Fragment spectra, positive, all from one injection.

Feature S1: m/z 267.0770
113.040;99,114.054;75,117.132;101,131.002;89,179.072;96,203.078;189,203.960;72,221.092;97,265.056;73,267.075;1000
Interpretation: Best ion formula, uncertain: C10H16N2NaO3S+. A better scan would help confirm this. Eluted at 38 s.

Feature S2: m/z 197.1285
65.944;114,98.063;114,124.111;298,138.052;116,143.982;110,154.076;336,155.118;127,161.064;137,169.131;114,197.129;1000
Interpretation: Best ion formula, uncertain: C10H17N2O2+. Another ion of the same compound would help confirm this. Eluted at 62 s.

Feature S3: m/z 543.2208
197.154;81 C12H21O2+,234.170;79 C11H24NO4+,283.105;1000,284.109;173,314.010;90,333.054;159,347.057;86 C20H11O6+ (C8H21N4Na lost),349.019;77,351.016;104,473.169;82
Interpretation: Composition C28H32N4NaO6+; not identified further. A better scan would help confirm this. (p = 0.92). Eluted at 105 s.

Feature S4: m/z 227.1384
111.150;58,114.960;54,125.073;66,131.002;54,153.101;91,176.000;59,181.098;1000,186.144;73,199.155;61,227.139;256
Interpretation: Ranked ion formulas (unconfirmed): C11H19N2O3+ 0.09. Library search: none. Eluted at 125 s.

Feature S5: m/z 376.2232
120.081;492 C8H10N+,125.069;120 C6H9N2O+,127.897;121,149.064;104,217.136;230,218.079;97 C12H12NO3+ (C8H18N2O lost),229.155;1000 C11H21N2O3+ (C9H9NO lost),231.150;97 C14H19N2O+ (C6H11NO3 lost),339.064;101,376.221;510 C20H30N3O4+ (precursor)
Interpretation: Best ion formula, uncertain: C20H30N3O4+. (p = 0.58). Eluted at 245 s.
Candidates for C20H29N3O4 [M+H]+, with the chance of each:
- Phe-Pro-Ile, CCC(C)C(NC(=O)C1CCCN1C(=O)C(N)Cc1ccccc1)C(=O)O, p=0.38
- CC(C)C(NC(=O)C1CCN(C(=O)C(N)Cc2ccccc2)CC1)C(=O)O, p=0.07
- none of these, p=0.55

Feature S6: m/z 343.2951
95.087;55 C7H11+,105.043;46 C6H5N2+,109.100;84 C8H13+,110.104;53,183.176;110 C12H23O+ (C7H16N2O2 lost),240.232;1000 C15H30NO+ (C4H9NO2 lost),241.234;271,243.233;54 C15H31O2+ (C4H8N2O lost),339.060;53,343.293;111 C19H39N2O3+ (precursor)
Interpretation: Best ion formula, uncertain: C19H39N2O3+. Class: Carboxylic acids and derivatives. (p = 0.90). Eluted at 424 s.

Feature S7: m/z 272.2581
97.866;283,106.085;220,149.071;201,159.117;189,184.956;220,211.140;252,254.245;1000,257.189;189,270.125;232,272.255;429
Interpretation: Best ion formula, uncertain: C16H34NO2+. A better scan would help confirm this. Much of the strong signal is not assigned to this ion. Eluted at 448 s.

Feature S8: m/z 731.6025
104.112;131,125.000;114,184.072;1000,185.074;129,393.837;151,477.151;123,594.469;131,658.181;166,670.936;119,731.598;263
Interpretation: Best ion formula, uncertain: C41H84N2O6P+. A better scan would help confirm this. Eluted at 562 s.

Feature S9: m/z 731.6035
184.074;1000,185.078;308,264.267;107 C18H34N+,314.972;103,340.269;111,428.991;103,559.178;105,585.421;107,675.092;135,731.598;370 C41H84N2O6P+ (precursor)
Interpretation: Best ion formula, uncertain: C41H84N2O6P+. (p = 0.79). Eluted at 568 s.

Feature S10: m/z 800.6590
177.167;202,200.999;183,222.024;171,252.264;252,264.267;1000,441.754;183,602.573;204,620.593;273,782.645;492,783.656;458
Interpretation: Precursor loses H2O to 782.645, C6H12O6 to 620.593. No confident formula. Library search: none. Eluted at 615 s.

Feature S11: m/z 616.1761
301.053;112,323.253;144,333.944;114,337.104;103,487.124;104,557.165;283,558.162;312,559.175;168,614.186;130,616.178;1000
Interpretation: No confident formula. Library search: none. Eluted at 628 s.

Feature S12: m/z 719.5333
151.143;60,184.073;1000 C5H15NO4P+,185.077;93,309.286;70 C19H37N2O+,339.279;63,577.515;101,578.531;79 C33H73NO4P+ (C5H3NO4 lost),665.232;66,717.577;86,719.537;274 C38H76N2O8P+ (precursor)
Interpretation: A weak lead: PC 30:2, C38H72NO8P, [M+NH4]+. (p = 0.58). Eluted at 632 s.

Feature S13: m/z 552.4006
104.106;476 C5H14NO+,109.101;134 C8H13+,184.073;1000 C5H15NO4P+,185.083;162,270.838;137,304.151;148 C10H27NO7P+,410.076;191,496.301;141,523.432;139,552.401;791 C28H59NO7P+ (precursor)
Interpretation: C28H59NO7P+; most likely C28H58NO7P as [M+H]+. No structure assigned. Class: Glycerophospholipids. (p = 0.82). Eluted at 634 s.

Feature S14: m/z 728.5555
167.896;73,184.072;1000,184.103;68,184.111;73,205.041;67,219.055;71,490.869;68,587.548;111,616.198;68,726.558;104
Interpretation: Ranked ion formulas (unconfirmed): C41H79NO7P+ 0.10. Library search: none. Eluted at 641 s.

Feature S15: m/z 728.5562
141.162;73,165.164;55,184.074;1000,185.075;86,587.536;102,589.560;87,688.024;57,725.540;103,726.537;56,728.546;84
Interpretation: Precursor loses C2H8NO4P to 587.536. Small ions: 165.164 C12H21+, 141.162 C10H21+. No confident formula. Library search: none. Eluted at 662 s.

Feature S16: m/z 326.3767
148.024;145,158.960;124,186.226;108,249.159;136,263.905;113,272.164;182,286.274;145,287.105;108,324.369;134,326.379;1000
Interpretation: Best ion formula, uncertain: C22H48N+. A better scan would help confirm this. Much of the strong signal is not assigned to this ion. Eluted at 664 s.

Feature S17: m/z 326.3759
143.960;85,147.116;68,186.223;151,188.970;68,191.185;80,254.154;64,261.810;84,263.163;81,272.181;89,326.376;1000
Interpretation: Best ion formula, uncertain: C22H48N+. A better scan would help confirm this. Eluted at 665 s.

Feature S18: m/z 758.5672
125.003;127,144.894;127,184.073;1000 C5H15NO4P+,291.080;125,300.059;129,475.286;131 C24H44O7P+,503.118;121,613.561;140,756.578;131,758.558;441
Interpretation: Best ion formula, uncertain: C42H81NO8P+. (p = 0.55). Eluted at 723 s.

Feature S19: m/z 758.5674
98.984;72 H4O4P+,124.998;67 C2H6O4P+,184.073;1000,207.029;91 C10H7O5+,220.962;73,281.054;70 C13H14O5P+,361.019;77,498.283;72,523.128;78,758.569;180 C42H81NO8P+ (precursor)
Interpretation: Likely the lipid PC 34:2 (C42H80NO8P, [M+H]+). (p = 0.75). Eluted at 724 s.

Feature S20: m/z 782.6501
184.075;1000,185.075;97,252.265;94 C17H34N+,341.307;107,438.193;101,443.305;107,735.433;99,779.564;124,780.568;234,780.609;229
Interpretation: Best ion formula, uncertain: C46H89NO6P+. Another ion of the same compound would help confirm this. (p = 0.64). Eluted at 748 s.

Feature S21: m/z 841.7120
184.072;1000 C5H15NO4P+,185.078;95,300.290;118 C18H38NO2+,512.300;102,603.533;113,666.638;98,684.643;218,839.651;134,839.697;131,841.709;284 C49H98N2O6P+ (precursor)
Interpretation: A weak lead: SM 44:2;O2, C49H97N2O6P, [M+H]+. A better scan would help confirm this. (p = 0.65). Eluted at 748 s.

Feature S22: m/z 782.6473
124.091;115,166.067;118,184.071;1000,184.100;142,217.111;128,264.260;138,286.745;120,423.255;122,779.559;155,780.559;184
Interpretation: Best ion formula, uncertain: C46H89NO6P+. Another ion of the same compound would help confirm this. Much of the strong signal is not assigned to this ion. Eluted at 753 s.

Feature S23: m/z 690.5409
95.084;146 C7H11+,169.202;154,184.073;1000 C5H15NO4P+,381.297;168 C23H41O4+,395.278;160,549.516;609,550.527;324,551.510;320,552.501;148 C34H66NO4+ (C4H11O3P lost),690.537;336 C38H77NO7P+ (precursor)
Interpretation: Best ion formula, uncertain: C38H77NO7P+. (p = 0.58). Eluted at 764 s.

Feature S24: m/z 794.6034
123.116;78 C9H15+,184.073;1000 C5H15NO4P+,185.079;119,307.060;78,397.173;78,440.910;83,468.119;83,577.522;104 C37H69O4+,792.592;106,794.606;247 C46H85NO7P+ (precursor)
Interpretation: C46H85NO7P+; most likely C46H84NO7P as [M+H]+. No structure assigned. Class: Glycerophospholipids. (p = 0.75). Eluted at 780 s.

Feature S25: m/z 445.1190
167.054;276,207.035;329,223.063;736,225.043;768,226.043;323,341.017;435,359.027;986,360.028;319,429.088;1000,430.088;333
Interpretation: Reads as siloxane background ion. (p = 0.95). Eluted at 788 s.

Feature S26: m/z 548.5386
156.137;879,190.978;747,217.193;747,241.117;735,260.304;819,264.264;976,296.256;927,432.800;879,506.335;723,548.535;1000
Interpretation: Best ion formula, uncertain: C36H70NO2+. A better scan would help confirm this. Much of the strong signal is not assigned to this ion. Eluted at 846 s.

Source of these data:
Source given for the study: mixed oral bacterial isolates
Acquired on: maXis
Preparation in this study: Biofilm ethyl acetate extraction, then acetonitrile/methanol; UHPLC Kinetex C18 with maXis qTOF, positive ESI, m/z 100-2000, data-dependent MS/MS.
Sample metadata: medium: SHI medium with sucrose; material: biofilm extract
Data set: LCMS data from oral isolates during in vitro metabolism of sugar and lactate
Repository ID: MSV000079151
